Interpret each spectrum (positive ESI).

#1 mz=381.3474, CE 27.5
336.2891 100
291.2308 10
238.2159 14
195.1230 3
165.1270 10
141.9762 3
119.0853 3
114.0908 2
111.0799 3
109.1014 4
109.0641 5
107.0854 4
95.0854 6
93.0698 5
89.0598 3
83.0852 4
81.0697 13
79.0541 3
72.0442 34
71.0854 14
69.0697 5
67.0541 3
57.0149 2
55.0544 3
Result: Candidate ion formulas, none certain: C23H45N2O2+, score 0.69. If C23H45N2O2+: fragment formulas: 336.2891 C21H38NO2+, 238.2159 C15H28NO+, 165.1270 C11H17O+, 109.1014 C8H13+, 109.0641 C7H9O+, 107.0854 C8H11+, 95.0854 C7H11+, 93.0698 C7H9+, 81.0697 C6H9+, 72.0442 C3H6NO+, 71.0854 C5H11+, 69.0697 C5H9+. Neutral losses: C2H7N to 336.2891.

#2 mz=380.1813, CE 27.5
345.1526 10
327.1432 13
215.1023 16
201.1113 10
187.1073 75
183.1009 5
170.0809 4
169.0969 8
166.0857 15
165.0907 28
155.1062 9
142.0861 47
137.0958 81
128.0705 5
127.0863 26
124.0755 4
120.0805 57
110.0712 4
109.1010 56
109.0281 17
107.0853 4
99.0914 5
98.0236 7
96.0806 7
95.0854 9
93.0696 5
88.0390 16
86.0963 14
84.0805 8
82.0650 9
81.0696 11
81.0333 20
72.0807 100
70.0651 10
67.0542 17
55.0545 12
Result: Likely Asp-Val-Phe, CC(C)C(NC(=O)C(N)CC(=O)O)C(=O)NC(Cc1ccccc1)C(=O)O or a close isomer (C18H25N3O6, [M+H]+). (p = 0.79).
Peaks:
  215.1023 C9H15N2O4+ (loss of C9H11NO2)
  201.1113 C10H17O4+ (loss of C8H9N3O2)
  187.1073 C8H15N2O3+ (loss of C10H11NO3)
  183.1009 C10H15O3+ (loss of C8H11N3O3)
  170.0809 C8H12NO3+
  169.0969 C8H13N2O2+
  166.0857 C9H12NO2+
  165.0907 C10H13O2+
  155.1062 C9H15O2+
  142.0861 C7H12NO2+
  137.0958 C9H13O+
  128.0705 C6H10NO2+
  127.0863 C6H11N2O+
  124.0755 C7H10NO+
  120.0805 C8H10N+
  110.0712 C5H8N3+
  109.1010 C8H13+
  109.0281 C6H5O2+
  107.0853 C8H11+
  99.0914 C5H11N2+
  98.0236 C4H4NO2+
  96.0806 C6H10N+
  95.0854 C7H11+
  93.0696 C7H9+
  88.0390 C3H6NO2+
  86.0963 C5H12N+
  84.0805 C5H10N+
  82.0650 C5H8N+
  81.0696 C6H9+
  81.0333 C5H5O+
  72.0807 C4H10N+
  70.0651 C4H8N+
  67.0542 C5H7+
  55.0545 C4H7+
Structure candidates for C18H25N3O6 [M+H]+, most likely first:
  Asp-Val-Phe, CC(C)C(NC(=O)C(N)CC(=O)O)C(=O)NC(Cc1ccccc1)C(=O)O, p=0.79
  other, p=0.21

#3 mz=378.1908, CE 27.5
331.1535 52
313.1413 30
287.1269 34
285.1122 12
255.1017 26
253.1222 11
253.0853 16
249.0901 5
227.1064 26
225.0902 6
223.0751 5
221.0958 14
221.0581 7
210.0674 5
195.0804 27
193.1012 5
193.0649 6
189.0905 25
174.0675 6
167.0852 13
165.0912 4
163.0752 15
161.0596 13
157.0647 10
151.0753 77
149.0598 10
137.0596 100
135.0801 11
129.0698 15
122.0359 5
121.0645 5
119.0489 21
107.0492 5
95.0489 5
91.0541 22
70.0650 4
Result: Tentatively Dihydrodehydrodiconiferyl alcohol, COc1cc(C2Oc3c(OC)cc(CCCO)cc3C2CO)ccc1O or a related isomer (C20H24O6, [M+NH4]+). (p = 0.60).
Peaks:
  331.1535 C19H23O5+ (loss of CH5NO)
  287.1269 C17H19O4+ (loss of C3H9NO2)
  285.1122 C17H17O4+ (loss of C3H11NO2)
  253.1222 C17H17O2+ (loss of C3H11NO4)
  249.0901 C17H13O2+ (loss of C3H15NO4)
  227.1064 C15H15O2+ (loss of C5H13NO4)
  195.0804 C14H11O+ (loss of C6H17NO5)
  193.1012 C15H13+ (loss of C5H15NO6)
  193.0649 C14H9O+ (loss of C6H19NO5)
  189.0905 C12H13O2+ (loss of C8H15NO4)
  167.0852 C13H11+
  165.0912 C10H13O2+
  163.0752 C10H11O2+
  161.0596 C10H9O2+
  157.0647 C11H9O+
  151.0753 C9H11O2+
  149.0598 C9H9O2+
  137.0596 C8H9O2+
  135.0801 C9H11O+
  129.0698 C10H9+
  121.0645 C8H9O+
  119.0489 C8H7O+
  107.0492 C7H7O+
  95.0489 C6H7O+
  91.0541 C7H7+
Structure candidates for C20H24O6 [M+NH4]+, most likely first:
  Dihydrodehydrodiconiferyl alcohol, COc1cc(C2Oc3c(OC)cc(CCCO)cc3C2CO)ccc1O, p=0.34
  COc1cc(C2Oc3c(OC)cc(C(O)C(C)O)cc3C2C)ccc1O, p=0.06
  other, p=0.60

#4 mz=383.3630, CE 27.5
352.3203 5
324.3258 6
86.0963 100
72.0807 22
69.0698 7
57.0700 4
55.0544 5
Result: Ion C23H47N2O2+, likely [M+H]+ of C23H46N2O2; structure open. (p = 0.89).
Peaks:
  352.3203 C22H42NO2+ (loss of CH5N)
  324.3258 C21H42NO+ (loss of C2H5NO)
  86.0963 C5H12N+
  72.0807 C4H10N+
  69.0698 C5H9+
  57.0700 C4H9+
  55.0544 C4H7+

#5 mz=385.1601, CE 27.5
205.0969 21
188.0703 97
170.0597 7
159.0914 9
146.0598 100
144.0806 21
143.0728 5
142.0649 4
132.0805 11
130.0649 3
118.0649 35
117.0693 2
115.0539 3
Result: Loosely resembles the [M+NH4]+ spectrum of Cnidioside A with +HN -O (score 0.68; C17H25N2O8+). Candidate ion formulas, none certain: C17H25N2O8+, score 0.64. If C17H25N2O8+: peaks explained: 205.0969 C11H13N2O2+, 188.0703 C11H10NO2+, 170.0597 C11H8NO+, 159.0914 C10H11N2+, 146.0598 C9H8NO+, 144.0806 C10H10N+, 132.0805 C9H10N+, 118.0649 C8H8N+. Neutral losses: C6H12O6 to 205.0969.

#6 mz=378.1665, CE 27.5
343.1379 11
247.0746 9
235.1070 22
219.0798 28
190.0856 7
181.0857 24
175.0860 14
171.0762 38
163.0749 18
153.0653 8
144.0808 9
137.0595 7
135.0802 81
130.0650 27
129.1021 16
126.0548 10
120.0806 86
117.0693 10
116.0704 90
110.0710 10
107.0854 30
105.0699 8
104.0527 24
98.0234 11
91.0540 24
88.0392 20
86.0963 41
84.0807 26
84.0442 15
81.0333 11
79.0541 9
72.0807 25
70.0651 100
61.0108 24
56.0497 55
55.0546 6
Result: Candidate ion formulas, none certain: C18H24N3O6+, score 0.13. Neutral losses: C8H13NO5 to 175.0860. Fragments with one fitting formula: 171.0762 C7H11N2O3+, 153.0653 C7H9N2O2+, 144.0808 C10H10N+, 135.0802 C9H11O+, 130.0650 C9H8N+, 129.1021 C6H13N2O+, 126.0548 C6H8NO2+, 120.0806 C8H10N+, 117.0693 C9H9+, 116.0704 C5H10NO2+, 110.0710 C5H8N3+, 107.0854 C8H11+, 105.0699 C8H9+, 98.0234 C4H4NO2+, 91.0540 C7H7+, 88.0392 C3H6NO2+, 86.0963 C5H12N+, 84.0807 C5H10N+, 84.0442 C4H6NO+, 81.0333 C5H5O+, 79.0541 C6H7+, 72.0807 C4H10N+, 70.0651 C4H8N+, 56.0497 C3H6N+, 55.0546 C4H7+. Commonly read as 130.0650 (indole methylene), 120.0806 (phenylalanine immonium), 91.0540 (benzyl or tropylium), though other structures fit.

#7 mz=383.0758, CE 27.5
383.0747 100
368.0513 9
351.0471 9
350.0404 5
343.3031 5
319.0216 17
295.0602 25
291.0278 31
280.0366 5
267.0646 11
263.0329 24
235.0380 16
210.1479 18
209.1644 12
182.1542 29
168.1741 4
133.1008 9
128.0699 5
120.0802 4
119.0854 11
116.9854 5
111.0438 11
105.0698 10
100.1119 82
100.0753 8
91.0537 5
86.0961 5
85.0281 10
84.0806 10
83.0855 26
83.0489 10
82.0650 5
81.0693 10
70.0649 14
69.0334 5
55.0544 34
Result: Fragments with one fitting formula: 168.1741 C11H22N+, 133.1008 C10H13+, 120.0802 C8H10N+, 119.0854 C9H11+, 111.0438 C6H7O2+, 105.0698 C8H9+, 100.1119 C6H14N+, 100.0753 C5H10NO+, 91.0537 C7H7+, 86.0961 C5H12N+, 85.0281 C4H5O2+, 84.0806 C5H10N+, 83.0855 C6H11+, 83.0489 C5H7O+, 82.0650 C5H8N+, 81.0693 C6H9+, 70.0649 C4H8N+, 69.0334 C4H5O+, 55.0544 C4H7+. Commonly read as 70.0649 (proline immonium), though other structures fit.

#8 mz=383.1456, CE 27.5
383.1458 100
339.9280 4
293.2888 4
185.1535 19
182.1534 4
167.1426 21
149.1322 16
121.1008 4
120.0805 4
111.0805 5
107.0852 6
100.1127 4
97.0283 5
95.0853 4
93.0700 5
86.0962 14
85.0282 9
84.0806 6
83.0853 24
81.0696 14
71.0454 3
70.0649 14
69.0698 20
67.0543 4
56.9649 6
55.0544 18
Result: Candidate ion formulas, none certain: C18H27N2O3S2+, score 0.17. Fragments with one fitting formula: 167.1426 C11H19O+, 149.1322 C11H17+, 121.1008 C9H13+, 120.0805 C8H10N+, 111.0805 C7H11O+, 107.0852 C8H11+, 97.0283 C5H5O2+, 95.0853 C7H11+, 93.0700 C7H9+, 86.0962 C5H12N+, 85.0282 C4H5O2+, 84.0806 C5H10N+, 83.0853 C6H11+, 81.0696 C6H9+, 70.0649 C4H8N+, 69.0698 C5H9+, 67.0543 C5H7+, 55.0544 C4H7+. Commonly read as 120.0805 (phenylalanine immonium), 86.0962 (leucine or isoleucine immonium), 84.0806 (lysine or pipecolate immonium), though other structures fit.

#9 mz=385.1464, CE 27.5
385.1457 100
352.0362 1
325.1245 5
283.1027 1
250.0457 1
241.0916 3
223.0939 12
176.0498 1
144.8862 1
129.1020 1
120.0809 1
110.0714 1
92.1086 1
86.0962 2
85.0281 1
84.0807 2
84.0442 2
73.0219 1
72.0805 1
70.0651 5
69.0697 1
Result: Candidate ion formulas, none certain: C14H21N6O7+, score 0.29. Neutral losses: C2H4O2 to 325.1245, C6H10O5 to 223.0939. Fragments with one fitting formula: 129.1020 C6H13N2O+, 110.0714 C5H8N3+, 86.0962 C5H12N+, 85.0281 C4H5O2+, 84.0807 C5H10N+, 84.0442 C4H6NO+, 72.0805 C4H10N+, 70.0651 C4H8N+, 69.0697 C5H9+. Commonly read as 86.0962 (leucine or isoleucine immonium), 84.0807 (lysine or pipecolate immonium), 84.0442 (glutamate or glutamine fragment), though other structures fit.

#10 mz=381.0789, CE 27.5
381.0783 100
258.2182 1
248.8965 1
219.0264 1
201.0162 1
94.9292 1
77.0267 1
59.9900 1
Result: Best ion formula, uncertain: C15H18NaO10+.

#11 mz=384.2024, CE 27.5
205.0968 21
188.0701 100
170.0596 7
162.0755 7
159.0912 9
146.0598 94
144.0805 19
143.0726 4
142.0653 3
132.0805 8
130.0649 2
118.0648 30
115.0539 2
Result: Candidate ion formulas, none certain: C20H26N5O3+, score 0.82. If right, neutral C20H25N5O3, [M+H]+. If C20H26N5O3+: peaks explained: 205.0968 C11H13N2O2+, 188.0701 C11H10NO2+, 170.0596 C11H8NO+, 159.0912 C10H11N2+, 146.0598 C9H8NO+, 144.0805 C10H10N+, 132.0805 C9H10N+, 118.0648 C8H8N+.

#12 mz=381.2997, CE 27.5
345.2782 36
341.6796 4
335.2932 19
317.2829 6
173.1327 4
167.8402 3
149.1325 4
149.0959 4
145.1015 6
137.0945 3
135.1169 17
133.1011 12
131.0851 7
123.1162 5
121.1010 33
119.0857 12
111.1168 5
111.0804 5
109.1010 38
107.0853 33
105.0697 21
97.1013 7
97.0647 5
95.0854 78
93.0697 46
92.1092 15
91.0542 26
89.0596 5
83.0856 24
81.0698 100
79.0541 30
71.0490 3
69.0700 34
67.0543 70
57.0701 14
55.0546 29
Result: Best ion formula, uncertain: C23H41O4+.
Peaks:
  345.2782 C23H37O2+ (loss of 2 H2O)
  335.2932 C22H39O2+ (loss of CH2O2)
  317.2829 C22H37O+ (loss of CH2O2 + H2O)
  173.1327 C13H17+
  149.1325 C11H17+
  149.0959 C10H13O+
  145.1015 C11H13+
  135.1169 C10H15+
  133.1011 C10H13+
  131.0851 C10H11+
  123.1162 C9H15+
  121.1010 C9H13+
  119.0857 C9H11+
  111.1168 C8H15+
  111.0804 C7H11O+
  109.1010 C8H13+
  107.0853 C8H11+
  105.0697 C8H9+
  97.1013 C7H13+
  97.0647 C6H9O+
  95.0854 C7H11+
  93.0697 C7H9+
  91.0542 C7H7+
  83.0856 C6H11+
  81.0698 C6H9+
  79.0541 C6H7+
  69.0700 C5H9+
  67.0543 C5H7+
  57.0701 C4H9+
  55.0546 C4H7+

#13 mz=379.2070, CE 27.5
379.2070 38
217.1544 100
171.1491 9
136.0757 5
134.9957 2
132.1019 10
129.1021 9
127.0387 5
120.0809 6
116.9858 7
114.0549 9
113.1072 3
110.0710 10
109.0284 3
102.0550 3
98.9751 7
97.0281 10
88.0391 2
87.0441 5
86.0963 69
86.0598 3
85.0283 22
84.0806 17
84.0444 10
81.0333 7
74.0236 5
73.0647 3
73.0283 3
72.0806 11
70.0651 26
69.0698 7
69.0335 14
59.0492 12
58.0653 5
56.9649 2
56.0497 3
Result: Candidate ion formulas, none certain: C16H31N2O8+, score 0.58. If C16H31N2O8+: main product ions: 217.1544 C10H21N2O3+, 171.1491 C9H19N2O+, 136.0757 C8H10NO+, 132.1019 C6H14NO2+, 129.1021 C6H13N2O+, 127.0387 C6H7O3+, 120.0809 C8H10N+, 114.0549 C5H8NO2+, 97.0281 C5H5O2+, 87.0441 C4H7O2+, 86.0963 C5H12N+, 85.0283 C4H5O2+, 84.0806 C5H10N+, 84.0444 C4H6NO+, 81.0333 C5H5O+, 74.0236 C2H4NO2+, 72.0806 C4H10N+, 70.0651 C4H8N+, 69.0698 C5H9+, 69.0335 C4H5O+, 59.0492 C3H7O+, 58.0653 C3H8N+. Neutral losses: C6H10O5 to 217.1544.

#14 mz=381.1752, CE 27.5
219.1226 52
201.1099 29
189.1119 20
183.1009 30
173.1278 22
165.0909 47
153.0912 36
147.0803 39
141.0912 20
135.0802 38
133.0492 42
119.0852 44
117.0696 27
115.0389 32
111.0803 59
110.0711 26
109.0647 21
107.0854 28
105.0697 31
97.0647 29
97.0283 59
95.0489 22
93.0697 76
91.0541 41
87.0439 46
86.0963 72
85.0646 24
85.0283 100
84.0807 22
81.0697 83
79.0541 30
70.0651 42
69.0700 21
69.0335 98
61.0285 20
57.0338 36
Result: Neutral losses: C6H10O5 to 219.1226. Fragments with one fitting formula: 165.0909 C10H13O2+, 153.0912 C9H13O2+, 141.0912 C8H13O2+, 135.0802 C9H11O+, 133.0492 C5H9O4+, 119.0852 C9H11+, 117.0696 C9H9+, 115.0389 C5H7O3+, 111.0803 C7H11O+, 110.0711 C5H8N3+, 109.0647 C7H9O+, 107.0854 C8H11+, 105.0697 C8H9+, 97.0647 C6H9O+, 97.0283 C5H5O2+, 95.0489 C6H7O+, 93.0697 C7H9+, 91.0541 C7H7+, 87.0439 C4H7O2+, 86.0963 C5H12N+, 85.0646 C5H9O+, 85.0283 C4H5O2+, 84.0807 C5H10N+, 81.0697 C6H9+, 79.0541 C6H7+, 70.0651 C4H8N+, 69.0700 C5H9+, 69.0335 C4H5O+, 61.0285 C2H5O2+, 57.0338 C3H5O+. Commonly read as 110.0711 (histidine immonium), 91.0541 (benzyl or tropylium), 86.0963 (leucine or isoleucine immonium), though other structures fit.

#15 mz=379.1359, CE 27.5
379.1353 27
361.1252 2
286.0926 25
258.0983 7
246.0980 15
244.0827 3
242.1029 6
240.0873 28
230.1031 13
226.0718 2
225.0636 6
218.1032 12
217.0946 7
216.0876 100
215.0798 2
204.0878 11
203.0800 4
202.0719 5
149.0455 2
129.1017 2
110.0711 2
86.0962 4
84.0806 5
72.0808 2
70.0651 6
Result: Ion C15H19N6O6+, likely [M+H]+ of C15H18N6O6; structure open. (p = 0.89).
Peaks:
  379.1353 C15H19N6O6+ (precursor)
  286.0926 C13H12N5O3+ (loss of C2H7NO3)
  258.0983 C12H12N5O2+ (loss of C3H7NO4)
  246.0980 C11H12N5O2+ (loss of C4H7NO4)
  242.1029 C12H12N5O+ (loss of C3H7NO5)
  240.0873 C12H10N5O+ (loss of C3H9NO5)
  230.1031 C11H12N5O+ (loss of C4H7NO5)
  218.1032 C10H12N5O+ (loss of C5H7NO5)
  216.0876 C10H10N5O+ (loss of C5H9NO5)
  204.0878 C9H10N5O+ (loss of C6H9NO5)
  202.0719 C9H8N5O+ (loss of C6H11NO5)
  84.0806 C5H10N+
  70.0651 C4H8N+
Structure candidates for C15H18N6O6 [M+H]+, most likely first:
  COC(=O)NC(C(=O)O)C(O)Cc1c(C)nc2n(C)c3nc[nH]c3c(=O)n12 (in silico), p=0.22
  other, p=0.78

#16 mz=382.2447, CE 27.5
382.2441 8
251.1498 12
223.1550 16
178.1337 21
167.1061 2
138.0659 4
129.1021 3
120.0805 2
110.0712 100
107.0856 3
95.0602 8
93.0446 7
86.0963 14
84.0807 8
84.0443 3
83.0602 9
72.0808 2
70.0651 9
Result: Tentatively CCC(C)C(N)C(=O)NC(Cc1cnc[nH]1)C(=O)NC(CC(C)C)C(=O)O or a related isomer (C18H31N5O4, [M+H]+). Class: Polypeptides. (p = 0.52).
Peaks:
  382.2441 C18H32N5O4+ (precursor)
  251.1498 C12H19N4O2+ (loss of C6H13NO2)
  223.1550 C11H19N4O+ (loss of C7H13NO3)
  178.1337 C10H16N3+
  110.0712 C5H8N3+
  95.0602 C5H7N2+
  93.0446 C5H5N2+
  86.0963 C5H12N+
  84.0807 C5H10N+
  83.0602 C4H7N2+
  70.0651 C4H8N+
Structure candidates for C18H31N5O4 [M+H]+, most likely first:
  CC(C)CC(N)C(=O)NC(Cc1cnc[nH]1)C(=O)NC(CC(C)C)C(=O)O, p=0.15
  CCC(C)C(NC(=O)C(Cc1cnc[nH]1)NC(=O)C(N)CC(C)C)C(=O)O, p=0.09
  CCC(C)C(N)C(=O)NC(Cc1cnc[nH]1)C(=O)NC(CC(C)C)C(=O)O, p=0.05
  CCC(C)C(N)C(=O)NC(Cc1cnc[nH]1)C(=O)NC(C(=O)O)C(C)CC, p=0.04
  other, p=0.67

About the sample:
Organism listed for the study: Manihot esculenta
Mass spectrometer: Q Exactive
Study: Reference metabolome of Manihot esculenta, several tissues, redundant spectra removed
